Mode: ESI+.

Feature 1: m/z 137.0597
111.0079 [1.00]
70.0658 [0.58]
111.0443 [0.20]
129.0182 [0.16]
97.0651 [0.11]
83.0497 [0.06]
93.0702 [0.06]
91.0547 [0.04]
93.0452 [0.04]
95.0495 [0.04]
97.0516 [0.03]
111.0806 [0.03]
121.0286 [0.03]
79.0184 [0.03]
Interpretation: Small ions: 111.0443 C6H7O2+, 97.0651 C6H9O+, 93.0702 C7H9+, 83.0497 C5H7O+. Retention time: 440 s.

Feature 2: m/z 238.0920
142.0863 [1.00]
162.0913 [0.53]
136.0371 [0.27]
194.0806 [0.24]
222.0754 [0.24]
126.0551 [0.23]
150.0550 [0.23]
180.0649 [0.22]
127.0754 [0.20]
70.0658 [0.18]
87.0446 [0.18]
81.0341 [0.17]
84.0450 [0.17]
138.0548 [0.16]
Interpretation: Ion C8H16NO7+, likely [M+H]+ of C8H15NO7; structure open. (p = 0.76). Retention time: 440 s.
Annotated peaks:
70.0658 C4H8N+
81.0341 C5H5O+
84.0450 C4H6NO+
87.0446 C4H7O2+
126.0551 C6H8NO2+
127.0754 C7H11O2+
138.0548 C7H8NO2+
142.0863 C7H12NO2+ (CH4O5 lost)

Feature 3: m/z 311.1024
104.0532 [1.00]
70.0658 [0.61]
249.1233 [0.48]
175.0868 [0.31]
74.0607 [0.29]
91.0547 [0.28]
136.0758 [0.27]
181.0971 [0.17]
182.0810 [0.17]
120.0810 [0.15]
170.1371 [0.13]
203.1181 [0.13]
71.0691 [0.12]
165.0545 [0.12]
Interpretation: Ion formula probably C17H15N2O4+. The call may need more than this one scan. Retention time: 442 s.

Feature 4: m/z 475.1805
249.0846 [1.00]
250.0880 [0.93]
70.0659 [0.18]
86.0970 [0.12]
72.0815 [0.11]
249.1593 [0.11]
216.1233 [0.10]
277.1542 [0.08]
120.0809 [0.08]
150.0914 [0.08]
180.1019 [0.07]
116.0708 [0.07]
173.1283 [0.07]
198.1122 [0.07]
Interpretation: Small ions: 173.1283 C8H17N2O2+, 150.0914 C9H12NO+, 120.0809 C8H10N+, 116.0708 C5H10NO2+, 86.0970 C5H12N+. Retention time: 447 s.

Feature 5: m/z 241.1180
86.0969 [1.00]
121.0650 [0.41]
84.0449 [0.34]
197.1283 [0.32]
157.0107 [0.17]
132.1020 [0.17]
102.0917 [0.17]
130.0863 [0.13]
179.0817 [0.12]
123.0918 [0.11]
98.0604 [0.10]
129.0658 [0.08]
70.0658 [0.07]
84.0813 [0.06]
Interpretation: Ion formula probably C11H17N2O4+. (p = 0.63). Retention time: 450 s.
Annotated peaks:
70.0658 C4H8N+
84.0449 C4H6NO+
84.0813 C5H10N+
86.0969 C5H12N+
98.0604 C5H8NO+
102.0917 C5H12NO+
121.0650 C8H9O+
123.0918 C7H11N2+
129.0658 C5H9N2O2+
130.0863 C6H12NO2+
132.1020 C6H14NO2+
179.0817 C9H11N2O2+ (C2H6O2 lost)
197.1283 C10H17N2O2+ (CO2 lost)

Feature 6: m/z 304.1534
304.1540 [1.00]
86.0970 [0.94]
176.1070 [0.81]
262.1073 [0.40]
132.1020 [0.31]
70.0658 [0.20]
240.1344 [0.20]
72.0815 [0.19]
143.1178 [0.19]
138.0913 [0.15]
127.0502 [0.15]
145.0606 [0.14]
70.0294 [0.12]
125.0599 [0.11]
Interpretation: Precursor loses C3H6 to 262.1073. Small ions: 143.1178 C7H15N2O+, 138.0913 C8H12NO+, 132.1020 C6H14NO2+, 127.0502 C5H7N2O2+, 125.0599 C7H9O2+, 86.0970 C5H12N+. Retention time: 451 s.

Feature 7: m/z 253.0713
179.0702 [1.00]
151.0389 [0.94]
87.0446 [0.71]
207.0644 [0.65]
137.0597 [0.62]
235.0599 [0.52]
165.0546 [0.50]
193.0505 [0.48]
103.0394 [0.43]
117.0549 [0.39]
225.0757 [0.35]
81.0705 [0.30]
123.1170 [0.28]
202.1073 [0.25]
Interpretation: Precursor loses H2O to 235.0599, CO to 225.0757, C2H4O2 to 193.0505, C2H2O3 to 179.0702. Small ions: 151.0389 C8H7O3+, 117.0549 C5H9O3+, 103.0394 C4H7O3+, 87.0446 C4H7O2+, 81.0705 C6H9+. Retention time: 456 s.

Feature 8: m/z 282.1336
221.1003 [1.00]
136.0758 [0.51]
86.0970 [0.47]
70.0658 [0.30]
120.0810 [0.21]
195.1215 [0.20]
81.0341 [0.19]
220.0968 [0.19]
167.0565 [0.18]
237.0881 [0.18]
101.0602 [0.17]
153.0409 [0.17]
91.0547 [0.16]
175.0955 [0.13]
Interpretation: Precursor loses C6H10O4 to 136.0758, C6H10O5 to 120.0810. Small ions: 136.0758 C8H10NO+, 120.0810 C8H10N+, 101.0602 C5H9O2+, 91.0547 C7H7+, 86.0970 C5H12N+, 81.0341 C5H5O+. Retention time: 458 s.

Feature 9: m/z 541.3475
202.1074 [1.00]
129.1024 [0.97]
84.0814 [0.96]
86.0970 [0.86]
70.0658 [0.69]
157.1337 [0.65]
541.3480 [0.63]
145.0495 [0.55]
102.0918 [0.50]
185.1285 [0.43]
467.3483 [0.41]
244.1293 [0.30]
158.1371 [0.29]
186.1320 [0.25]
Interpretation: Tentative formulas, best first: C28H49N2O8+ (68% of fragment height). Precursor loses C2H2O3 to 467.3483. Small ions: 157.1337 C8H17N2O+, 145.0495 C6H9O4+, 129.1024 C6H13N2O+, 102.0918 C5H12NO+, 86.0970 C5H12N+, 84.0814 C5H10N+. Retention time: 460 s.

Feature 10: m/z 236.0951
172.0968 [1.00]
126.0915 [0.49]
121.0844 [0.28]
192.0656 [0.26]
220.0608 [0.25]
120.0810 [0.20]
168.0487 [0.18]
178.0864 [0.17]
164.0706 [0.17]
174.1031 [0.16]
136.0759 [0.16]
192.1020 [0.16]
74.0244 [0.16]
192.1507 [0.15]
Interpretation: Ion formula probably C9H18NO4S+. (p = 0.60). Retention time: 462 s.
Candidates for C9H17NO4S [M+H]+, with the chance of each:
CC(C)C(=O)NC(CCS(C)=O)C(=O)O (in silico): 0.08
CCCC(=O)NC(CCS(C)=O)C(=O)O (in silico): 0.05
not listed: 0.87
Annotated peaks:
74.0244 C2H4NO2+
120.0810 C8H10N+
126.0915 C7H12NO+
136.0759 C8H10NO+
164.0706 C9H10NO2+ (H8O2S lost)
168.0487 C8H10NOS+ (CH8O3 lost)
172.0968 C8H14NO3+ (CH4OS lost)

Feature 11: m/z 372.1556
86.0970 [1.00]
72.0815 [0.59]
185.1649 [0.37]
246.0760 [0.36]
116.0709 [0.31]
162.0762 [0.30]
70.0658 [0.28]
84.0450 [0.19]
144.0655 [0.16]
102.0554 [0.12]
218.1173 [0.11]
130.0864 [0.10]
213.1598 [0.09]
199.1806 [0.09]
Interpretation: Small ions: 162.0762 C6H12NO4+, 144.0655 C6H10NO3+, 130.0864 C6H12NO2+, 116.0709 C5H10NO2+, 102.0554 C4H8NO2+, 86.0970 C5H12N+, 84.0450 C4H6NO+. Retention time: 464 s.

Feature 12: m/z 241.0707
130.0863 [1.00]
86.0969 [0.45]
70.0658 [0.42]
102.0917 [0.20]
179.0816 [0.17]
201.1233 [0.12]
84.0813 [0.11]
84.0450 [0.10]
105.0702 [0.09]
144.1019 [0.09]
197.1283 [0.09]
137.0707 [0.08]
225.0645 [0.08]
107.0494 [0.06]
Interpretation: Small ions: 137.0707 C7H9N2O+, 107.0494 C7H7O+, 105.0702 C8H9+, 84.0450 C4H6NO+. Retention time: 465 s.

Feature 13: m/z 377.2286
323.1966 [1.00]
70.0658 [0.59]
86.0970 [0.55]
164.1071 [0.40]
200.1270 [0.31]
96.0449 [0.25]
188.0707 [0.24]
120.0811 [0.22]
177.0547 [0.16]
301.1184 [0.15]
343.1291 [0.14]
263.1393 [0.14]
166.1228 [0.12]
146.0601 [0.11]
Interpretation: Precursor loses 3 H2O to 323.1966. Small ions: 166.1228 C10H16NO+, 164.1071 C10H14NO+, 120.0811 C8H10N+, 96.0449 C5H6NO+, 86.0970 C5H12N+. Retention time: 468 s.

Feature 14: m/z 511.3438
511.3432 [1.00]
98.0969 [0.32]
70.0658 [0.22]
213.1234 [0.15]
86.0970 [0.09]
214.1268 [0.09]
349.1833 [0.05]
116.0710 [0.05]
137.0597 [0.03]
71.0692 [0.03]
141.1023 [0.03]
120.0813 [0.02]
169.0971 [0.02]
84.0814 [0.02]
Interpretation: Small ions: 169.0971 C8H13N2O2+, 141.1023 C7H13N2O+, 120.0813 C8H10N+, 116.0710 C5H10NO2+, 98.0969 C6H12N+, 86.0970 C5H12N+, 84.0814 C5H10N+. Retention time: 474 s.

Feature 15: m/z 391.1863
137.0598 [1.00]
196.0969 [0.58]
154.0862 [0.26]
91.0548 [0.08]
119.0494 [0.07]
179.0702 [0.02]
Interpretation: The ion at 196.0969 would be the monomer if this is a proton-bound dimer. Tentative formulas, best first: C20H27N2O6+ (100% of fragment height). The first would be C20H26N2O6 as [M+H]+. Under C20H27N2O6+: fragment formulas: 196.0969 C10H14NO3+, 154.0862 C8H12NO2+, 137.0598 C8H9O2+, 119.0494 C8H7O+, 91.0548 C7H7+. Retention time: 475 s.

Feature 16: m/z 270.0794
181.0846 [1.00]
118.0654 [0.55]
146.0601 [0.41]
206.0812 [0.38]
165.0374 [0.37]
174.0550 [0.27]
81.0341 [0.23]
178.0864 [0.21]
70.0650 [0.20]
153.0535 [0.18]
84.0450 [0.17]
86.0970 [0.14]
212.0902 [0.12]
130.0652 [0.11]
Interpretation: Small ions: 130.0652 C9H8N+, 118.0654 C8H8N+, 86.0970 C5H12N+, 84.0450 C4H6NO+, 81.0341 C5H5O+, 70.0650 C4H8N+. Retention time: 477 s.

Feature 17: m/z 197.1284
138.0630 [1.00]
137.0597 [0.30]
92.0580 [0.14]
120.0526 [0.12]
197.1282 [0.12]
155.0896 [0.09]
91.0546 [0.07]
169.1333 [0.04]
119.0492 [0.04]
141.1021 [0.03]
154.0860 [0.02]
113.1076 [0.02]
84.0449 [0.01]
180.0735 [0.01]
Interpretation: Ion C10H17N2O2+, likely [M+H]+ of C10H16N2O2; structure open. Much of the strong signal is not assigned to this ion. Retention time: 477 s.

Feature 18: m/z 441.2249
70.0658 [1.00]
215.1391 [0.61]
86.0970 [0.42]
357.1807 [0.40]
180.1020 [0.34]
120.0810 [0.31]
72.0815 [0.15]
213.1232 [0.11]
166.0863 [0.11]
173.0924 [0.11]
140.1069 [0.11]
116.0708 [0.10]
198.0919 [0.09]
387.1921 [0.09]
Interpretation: Small ions: 173.0924 C7H13N2O3+, 140.1069 C8H14NO+, 120.0810 C8H10N+, 116.0708 C5H10NO2+, 86.0970 C5H12N+. Retention time: 484 s.

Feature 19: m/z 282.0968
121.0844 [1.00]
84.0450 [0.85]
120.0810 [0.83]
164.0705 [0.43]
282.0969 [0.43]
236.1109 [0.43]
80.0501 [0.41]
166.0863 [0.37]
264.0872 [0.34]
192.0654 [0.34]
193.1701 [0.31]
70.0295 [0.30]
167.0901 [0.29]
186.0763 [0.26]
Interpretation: Ion formula probably C13H16NO6+. (p = 0.55). Retention time: 490 s.
Annotated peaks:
70.0295 C3H4NO+
80.0501 C5H6N+
84.0450 C4H6NO+
120.0810 C8H10N+
164.0705 C9H10NO2+
166.0863 C9H12NO2+
186.0763 C8H12NO4+ (C5H4O2 lost)
192.0654 C10H10NO3+ (C3H6O3 lost)
264.0872 C13H14NO5+ (H2O lost)
282.0969 C13H16NO6+ precursor

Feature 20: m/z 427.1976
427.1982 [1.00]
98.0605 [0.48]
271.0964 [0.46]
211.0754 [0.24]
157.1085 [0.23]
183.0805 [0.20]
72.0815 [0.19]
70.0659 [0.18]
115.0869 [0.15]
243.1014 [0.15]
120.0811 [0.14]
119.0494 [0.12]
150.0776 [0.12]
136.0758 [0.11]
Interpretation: Ion C22H27N4O5+, likely [M+H]+ of C22H26N4O5; structure open. (p = 0.80). Retention time: 494 s.
Annotated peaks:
70.0659 C4H8N+
72.0815 C4H10N+
98.0605 C5H8NO+
115.0869 C5H11N2O+
119.0494 C8H7O+
120.0811 C8H10N+
136.0758 C8H10NO+
157.1085 C6H13N4O+
183.0805 C13H11O+
211.0754 C14H11O2+
243.1014 C15H15O3+
271.0964 C16H15O4+
427.1982 C22H27N4O5+ precursor

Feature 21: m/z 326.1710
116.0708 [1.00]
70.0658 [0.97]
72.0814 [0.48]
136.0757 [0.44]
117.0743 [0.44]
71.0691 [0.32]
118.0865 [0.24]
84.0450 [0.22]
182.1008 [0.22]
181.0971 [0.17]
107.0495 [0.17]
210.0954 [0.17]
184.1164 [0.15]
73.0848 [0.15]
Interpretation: Ion C15H24N3O5+, likely [M+H]+ of C15H23N3O5; structure open. (p = 0.82). Retention time: 494 s.
Annotated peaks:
70.0658 C4H8N+
72.0814 C4H10N+
84.0450 C4H6NO+
107.0495 C7H7O+
116.0708 C5H10NO2+
118.0865 C5H12NO2+
136.0757 C8H10NO+
181.0971 C9H13N2O2+

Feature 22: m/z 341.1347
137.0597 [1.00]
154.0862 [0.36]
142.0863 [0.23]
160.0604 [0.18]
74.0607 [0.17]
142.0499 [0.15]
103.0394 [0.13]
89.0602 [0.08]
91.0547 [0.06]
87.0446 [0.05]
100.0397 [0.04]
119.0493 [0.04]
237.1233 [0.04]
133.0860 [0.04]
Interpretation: Ion formula probably C15H21N2O7+. (p = 0.67). Retention time: 495 s.
Annotated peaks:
74.0607 C3H8NO+
87.0446 C4H7O2+
89.0602 C4H9O2+
91.0547 C7H7+
100.0397 C4H6NO2+
103.0394 C4H7O3+
119.0493 C8H7O+
133.0860 C6H13O3+
137.0597 C8H9O2+
142.0499 C6H8NO3+
142.0863 C7H12NO2+
154.0862 C8H12NO2+
160.0604 C6H10NO4+
237.1233 C12H17N2O3+

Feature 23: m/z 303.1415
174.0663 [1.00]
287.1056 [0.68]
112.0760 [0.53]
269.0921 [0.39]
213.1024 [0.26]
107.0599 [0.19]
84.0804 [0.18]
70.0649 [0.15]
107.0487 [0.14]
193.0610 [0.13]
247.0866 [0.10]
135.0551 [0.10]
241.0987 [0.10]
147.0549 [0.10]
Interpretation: Small ions: 135.0551 C7H7N2O+, 112.0760 C6H10NO+, 84.0804 C5H10N+, 70.0649 C4H8N+. Retention time: 499 s.

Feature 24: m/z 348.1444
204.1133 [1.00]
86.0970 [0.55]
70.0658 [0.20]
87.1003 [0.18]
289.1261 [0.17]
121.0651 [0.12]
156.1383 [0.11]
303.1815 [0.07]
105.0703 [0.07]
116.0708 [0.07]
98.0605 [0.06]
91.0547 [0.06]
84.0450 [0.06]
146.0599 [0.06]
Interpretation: Small ions: 146.0599 C9H8NO+, 121.0651 C8H9O+, 116.0708 C5H10NO2+, 105.0703 C8H9+, 98.0605 C5H8NO+, 91.0547 C7H7+, 86.0970 C5H12N+, 84.0450 C4H6NO+. Retention time: 499 s.

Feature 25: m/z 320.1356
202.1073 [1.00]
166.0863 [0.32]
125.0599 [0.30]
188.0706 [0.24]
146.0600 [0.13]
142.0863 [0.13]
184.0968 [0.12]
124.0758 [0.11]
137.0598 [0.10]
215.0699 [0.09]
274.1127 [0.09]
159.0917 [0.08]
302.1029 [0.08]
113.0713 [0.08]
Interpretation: Ion formula probably C14H18N5O4+. (p = 0.58). Retention time: 500 s.
Annotated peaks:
113.0713 C5H9N2O+
124.0758 C7H10NO+
125.0599 C7H9O2+
137.0598 C8H9O2+
142.0863 C7H12NO2+
146.0600 C9H8NO+
159.0917 C10H11N2+
166.0863 C9H12NO2+
184.0968 C9H14NO3+
188.0706 C11H10NO2+

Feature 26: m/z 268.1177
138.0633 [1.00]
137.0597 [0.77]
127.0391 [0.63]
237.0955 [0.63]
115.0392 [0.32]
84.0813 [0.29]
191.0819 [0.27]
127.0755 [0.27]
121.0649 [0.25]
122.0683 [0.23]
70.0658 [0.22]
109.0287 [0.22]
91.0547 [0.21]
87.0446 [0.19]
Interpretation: Ion C13H18NO5+, likely [M+H]+ of C13H17NO5; structure open. (p = 0.80). Retention time: 508 s.
Annotated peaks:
70.0658 C4H8N+
84.0813 C5H10N+
87.0446 C4H7O2+
91.0547 C7H7+
109.0287 C6H5O2+
115.0392 C5H7O3+
121.0649 C8H9O+
127.0391 C6H7O3+
127.0755 C7H11O2+
137.0597 C8H9O2+

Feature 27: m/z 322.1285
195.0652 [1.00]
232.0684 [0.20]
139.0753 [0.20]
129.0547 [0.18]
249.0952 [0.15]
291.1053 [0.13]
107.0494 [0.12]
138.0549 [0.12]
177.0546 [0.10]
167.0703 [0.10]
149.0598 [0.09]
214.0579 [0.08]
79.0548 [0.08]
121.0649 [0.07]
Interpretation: Ion C16H20NO6+, likely [M+H]+ of C16H19NO6; structure open. (p = 0.79). Retention time: 509 s.
Annotated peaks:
79.0548 C6H7+
107.0494 C7H7O+
121.0649 C8H9O+
129.0547 C6H9O3+
138.0549 C7H8NO2+
139.0753 C8H11O2+
149.0598 C9H9O2+
167.0703 C9H11O3+
177.0546 C10H9O3+
195.0652 C10H11O4+

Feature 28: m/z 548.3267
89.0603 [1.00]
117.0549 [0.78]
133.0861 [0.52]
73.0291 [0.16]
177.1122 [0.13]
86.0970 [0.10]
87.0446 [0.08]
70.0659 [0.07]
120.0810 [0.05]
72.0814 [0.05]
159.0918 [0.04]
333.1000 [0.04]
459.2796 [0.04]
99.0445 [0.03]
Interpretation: [M+NH4]+ of C23H46O13, probably COC(=O)COCCOCCOCCOCCOCCOCCOCCOCCOCCOCCO. (p = 0.71). Retention time: 510 s.
Candidates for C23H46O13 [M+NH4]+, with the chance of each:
COC(=O)COCCOCCOCCOCCOCCOCCOCCOCCOCCOCCO: 0.71
O=C(O)CCOCCOCCOCCOCCOCCOCCOCCOCCOCCOCCO: 0.04
not listed: 0.25
Annotated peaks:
73.0291 C3H5O2+
87.0446 C4H7O2+
89.0603 C4H9O2+ (*CCOCCO)
117.0549 C5H9O3+
133.0861 C6H13O3+ (*CCOCCOCCO)
177.1122 C8H17O4+ (*CCOCCOCCOCCO)

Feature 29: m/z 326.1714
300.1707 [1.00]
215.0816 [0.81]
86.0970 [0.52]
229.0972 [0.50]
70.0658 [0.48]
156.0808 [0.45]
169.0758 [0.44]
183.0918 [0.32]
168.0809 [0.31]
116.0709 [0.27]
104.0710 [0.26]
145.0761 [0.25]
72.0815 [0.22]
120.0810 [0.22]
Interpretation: Small ions: 156.0808 C11H10N+, 145.0761 C9H9N2+, 120.0810 C8H10N+, 116.0709 C5H10NO2+, 104.0710 C4H10NO2+, 86.0970 C5H12N+. Retention time: 515 s.

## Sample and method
Study organism: Streptomyces
Acquired on: Q Exactive
Genotype: wild type
Extract: methanol
Data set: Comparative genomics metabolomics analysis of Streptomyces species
